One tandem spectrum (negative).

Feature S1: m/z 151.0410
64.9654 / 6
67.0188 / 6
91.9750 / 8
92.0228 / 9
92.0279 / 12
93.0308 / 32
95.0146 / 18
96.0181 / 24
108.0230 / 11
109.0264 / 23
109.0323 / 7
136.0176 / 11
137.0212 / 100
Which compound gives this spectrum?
Not annotated. Observed at 1.6 min. Collision energy 53.

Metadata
Organism: Rattus norvegicus
Instrument: Thermo Q Exactive Orbitrap
This injection: time: 3 weeks treatment; material: serum; treatment: fluoxetine; health: chronic social isolation (depression model); dose: 15 mg/kg/day; group: Chronic social isolation
Data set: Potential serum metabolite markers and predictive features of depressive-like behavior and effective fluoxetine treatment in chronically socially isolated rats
